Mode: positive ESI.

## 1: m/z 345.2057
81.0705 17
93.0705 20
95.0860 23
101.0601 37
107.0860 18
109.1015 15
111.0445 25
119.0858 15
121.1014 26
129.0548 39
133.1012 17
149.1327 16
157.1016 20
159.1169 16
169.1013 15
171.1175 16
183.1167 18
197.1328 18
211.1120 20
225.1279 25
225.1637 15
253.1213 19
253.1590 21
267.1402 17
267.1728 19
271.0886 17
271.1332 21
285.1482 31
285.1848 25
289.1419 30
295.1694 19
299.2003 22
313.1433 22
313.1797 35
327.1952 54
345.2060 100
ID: Losses from the precursor: CH4O to 313.1797, C2H4O2 to 285.1848. Assigned ions: 129.0548 C6H9O3+, 101.0601 C5H9O2+. The ion is C21H29O4+. Confidence 0.99. Observed at 603 s.

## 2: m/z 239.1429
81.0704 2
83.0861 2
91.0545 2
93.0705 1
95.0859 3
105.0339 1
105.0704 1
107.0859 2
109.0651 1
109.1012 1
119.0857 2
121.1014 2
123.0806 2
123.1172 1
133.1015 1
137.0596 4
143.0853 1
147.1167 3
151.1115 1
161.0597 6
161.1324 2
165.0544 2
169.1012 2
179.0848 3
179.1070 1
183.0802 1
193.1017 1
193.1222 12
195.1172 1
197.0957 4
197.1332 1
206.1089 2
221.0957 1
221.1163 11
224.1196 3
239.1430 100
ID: Losses from the precursor: C2H2O to 197.1332, C3H6 to 197.0957, C2H6O to 193.1017, C4H8 to 183.0802. The ion is C17H19O+. Possibly formed in the source. Observed at 592 s.

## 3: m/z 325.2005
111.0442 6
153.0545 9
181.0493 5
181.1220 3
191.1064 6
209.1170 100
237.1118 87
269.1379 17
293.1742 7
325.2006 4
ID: Losses from the precursor: C4H8 to 269.1379. Peaks explained: 209.1170 C12H17O3+, 191.1064 C12H15O2+, 153.0545 C8H9O3+, 111.0442 C6H7O2+. Likely formula C18H28O5 ([M+H]+, ion C18H29O5+). Observed at 604 s.

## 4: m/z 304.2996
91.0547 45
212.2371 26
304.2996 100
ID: Assigned ions: 212.2371 C14H30N+, 91.0547 C7H7+. [M]+ of C21H38N: Benzododecinium, CCCCCCCCCCCC[N+](C)(C)Cc1ccccc1, or an isomer much like it. Confidence 0.97. Observed at 602 s.
Possible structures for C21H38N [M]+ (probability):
- Benzododecinium, CCCCCCCCCCCC[N+](C)(C)Cc1ccccc1 0.97
- something else 0.03

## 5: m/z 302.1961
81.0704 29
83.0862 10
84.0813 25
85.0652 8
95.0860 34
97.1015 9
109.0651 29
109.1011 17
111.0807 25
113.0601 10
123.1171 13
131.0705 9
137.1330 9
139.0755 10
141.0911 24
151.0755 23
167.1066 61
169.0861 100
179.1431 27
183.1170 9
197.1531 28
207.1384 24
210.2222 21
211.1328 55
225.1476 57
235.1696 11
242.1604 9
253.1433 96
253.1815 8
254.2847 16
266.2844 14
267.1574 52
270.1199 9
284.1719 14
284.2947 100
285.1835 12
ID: Losses from the precursor: C3H9NO2 to 211.1328. Assigned ions: 253.1433 C14H21O4+, 211.1328 C12H19O3+, 169.0861 C9H13O3+, 167.1066 C10H15O2+, 95.0860 C7H11+, 81.0704 C6H9+. The ion is C15H28NO5+. Confidence 0.99. Observed at 597 s.

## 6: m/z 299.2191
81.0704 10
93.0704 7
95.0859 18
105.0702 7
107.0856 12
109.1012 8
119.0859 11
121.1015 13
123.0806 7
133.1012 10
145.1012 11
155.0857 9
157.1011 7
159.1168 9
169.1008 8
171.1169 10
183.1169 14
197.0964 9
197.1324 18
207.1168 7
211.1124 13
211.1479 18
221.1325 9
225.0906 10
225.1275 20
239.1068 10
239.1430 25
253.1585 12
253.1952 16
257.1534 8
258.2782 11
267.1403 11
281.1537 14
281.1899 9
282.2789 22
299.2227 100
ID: Low-mass fragments fit 95.0859 C7H11+, 93.0704 C7H9+, 81.0704 C6H9+. Observed at 601 s.

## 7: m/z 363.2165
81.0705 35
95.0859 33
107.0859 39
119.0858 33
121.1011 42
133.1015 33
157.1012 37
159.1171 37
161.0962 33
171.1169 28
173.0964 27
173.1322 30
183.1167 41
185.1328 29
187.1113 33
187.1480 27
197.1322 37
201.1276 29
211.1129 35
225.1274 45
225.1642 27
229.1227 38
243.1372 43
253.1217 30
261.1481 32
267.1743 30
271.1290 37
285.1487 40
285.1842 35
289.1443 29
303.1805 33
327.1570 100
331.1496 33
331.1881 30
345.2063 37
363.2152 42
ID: Losses from the precursor: H2O to 345.2063. Fragment formulas: 285.1487 C18H21O3+, 183.1167 C14H15+, 121.1011 C9H13+, 107.0859 C8H11+. Ion formula probably C21H31O5+. Confidence 0.78. Observed at 592 s.

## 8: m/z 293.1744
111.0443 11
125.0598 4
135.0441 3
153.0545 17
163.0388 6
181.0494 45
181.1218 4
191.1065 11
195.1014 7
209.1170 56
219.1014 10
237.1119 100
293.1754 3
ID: Losses from the precursor: C4H8 to 237.1119. Peaks explained: 209.1170 C12H17O3+, 181.0494 C9H9O4+, 153.0545 C8H9O3+. Likely formula C17H24O4 ([M+H]+, ion C17H25O4+). Confidence 0.84. Observed at 602 s.

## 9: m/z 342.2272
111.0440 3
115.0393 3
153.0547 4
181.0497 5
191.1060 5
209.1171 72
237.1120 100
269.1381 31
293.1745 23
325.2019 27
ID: Losses from the precursor: NH3 to 325.2019. Fragments: 325.2019 C18H29O5+, 209.1171 C12H17O3+, 181.0497 C9H9O4+, 153.0547 C8H9O3+. Likely formula C18H28O5 ([M+NH4]+, ion C18H32NO5+). Observed at 605 s.

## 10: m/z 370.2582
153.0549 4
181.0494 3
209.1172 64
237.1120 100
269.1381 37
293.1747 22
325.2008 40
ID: Losses from the precursor: C2H7N to 325.2008. Fragment formulas: 293.1747 C17H25O4+, 209.1172 C12H17O3+. Ion formula probably C20H36NO5+. Observed at 605 s.

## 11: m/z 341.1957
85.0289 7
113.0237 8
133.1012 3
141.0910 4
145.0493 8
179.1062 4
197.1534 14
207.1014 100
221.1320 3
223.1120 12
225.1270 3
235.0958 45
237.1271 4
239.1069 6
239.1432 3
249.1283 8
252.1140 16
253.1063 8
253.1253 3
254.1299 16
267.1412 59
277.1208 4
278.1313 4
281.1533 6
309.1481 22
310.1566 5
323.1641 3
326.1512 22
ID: Ion formula probably C18H29O6+. A better scan would help confirm this. Observed at 594 s.

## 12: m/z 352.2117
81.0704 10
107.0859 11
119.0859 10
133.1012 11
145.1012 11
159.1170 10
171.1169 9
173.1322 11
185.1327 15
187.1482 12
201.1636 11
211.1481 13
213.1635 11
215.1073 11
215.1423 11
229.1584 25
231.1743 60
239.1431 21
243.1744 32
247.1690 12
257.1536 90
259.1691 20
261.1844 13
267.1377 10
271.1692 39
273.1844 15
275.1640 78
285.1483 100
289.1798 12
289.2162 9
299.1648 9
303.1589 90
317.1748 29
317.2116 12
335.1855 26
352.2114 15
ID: Losses from the precursor: NH3 to 335.1855, H2O + NH3 to 317.1748. Peaks explained: 271.1692 C18H23O2+, 257.1536 C17H21O2+, 243.1744 C17H23O+, 231.1743 C16H23O+. Likely formula C19H26O5 ([M+NH4]+, ion C19H30NO5+). Confidence 1.00. Observed at 591 s.

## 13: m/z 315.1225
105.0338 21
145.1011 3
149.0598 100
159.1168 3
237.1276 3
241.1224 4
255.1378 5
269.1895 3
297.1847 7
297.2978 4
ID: Peaks explained: 241.1224 C16H17O2+, 149.0598 C9H9O2+, 105.0338 C7H5O+. [M+H]+ of C18H18O5; probably Diethylene glycol dibenzoate, O=C(OCCOCCOC(=O)c1ccccc1)c1ccccc1 or a near isomer. Confidence 0.78. Observed at 595 s.
Possible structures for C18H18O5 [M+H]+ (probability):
- Diethylene glycol dibenzoate, O=C(OCCOCCOC(=O)c1ccccc1)c1ccccc1 0.30
- something else 0.70

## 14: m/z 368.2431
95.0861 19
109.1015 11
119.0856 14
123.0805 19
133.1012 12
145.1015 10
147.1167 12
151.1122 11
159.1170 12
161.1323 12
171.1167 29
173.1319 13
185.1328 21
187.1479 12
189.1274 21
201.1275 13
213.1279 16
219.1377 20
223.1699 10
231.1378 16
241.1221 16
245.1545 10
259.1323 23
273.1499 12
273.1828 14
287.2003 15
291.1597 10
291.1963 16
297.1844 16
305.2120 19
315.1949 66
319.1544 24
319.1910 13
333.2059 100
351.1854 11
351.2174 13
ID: Losses from the precursor: NH3 to 351.2174. Peaks explained: 189.1274 C13H17O+, 185.1328 C14H17+, 171.1167 C13H15+. Likely formula C20H30O5 ([M+NH4]+, ion C20H34NO5+). Observed at 589 s.

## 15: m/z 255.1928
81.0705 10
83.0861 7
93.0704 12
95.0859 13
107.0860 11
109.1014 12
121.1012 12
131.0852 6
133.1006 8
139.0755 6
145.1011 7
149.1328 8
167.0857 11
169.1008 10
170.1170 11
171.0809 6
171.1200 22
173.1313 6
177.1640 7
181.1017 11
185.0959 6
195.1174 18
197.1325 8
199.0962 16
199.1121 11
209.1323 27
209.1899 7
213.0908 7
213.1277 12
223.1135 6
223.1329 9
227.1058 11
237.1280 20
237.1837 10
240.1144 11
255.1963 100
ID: Losses from the precursor: H2O to 237.1837. Main product ions: 121.1012 C9H13+, 109.1014 C8H13+, 95.0859 C7H11+, 93.0704 C7H9+. Ion formula probably C15H27O3+. Observed at 600 s.

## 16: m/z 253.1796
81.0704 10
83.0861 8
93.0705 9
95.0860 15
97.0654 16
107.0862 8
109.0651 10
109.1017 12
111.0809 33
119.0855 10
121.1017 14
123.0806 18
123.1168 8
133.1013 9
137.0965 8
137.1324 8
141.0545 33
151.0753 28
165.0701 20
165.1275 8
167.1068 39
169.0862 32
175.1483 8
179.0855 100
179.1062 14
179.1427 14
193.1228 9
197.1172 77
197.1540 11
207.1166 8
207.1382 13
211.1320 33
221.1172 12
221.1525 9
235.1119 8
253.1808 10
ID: Losses from the precursor: C2H6O to 207.1382, C4H8 to 197.1172. Likely formula C15H24O3 ([M+H]+, ion C15H25O3+). Confidence 0.71. Observed at 595 s.

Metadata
Source given for the study: environmental samples
MS platform: Q Exactive
Study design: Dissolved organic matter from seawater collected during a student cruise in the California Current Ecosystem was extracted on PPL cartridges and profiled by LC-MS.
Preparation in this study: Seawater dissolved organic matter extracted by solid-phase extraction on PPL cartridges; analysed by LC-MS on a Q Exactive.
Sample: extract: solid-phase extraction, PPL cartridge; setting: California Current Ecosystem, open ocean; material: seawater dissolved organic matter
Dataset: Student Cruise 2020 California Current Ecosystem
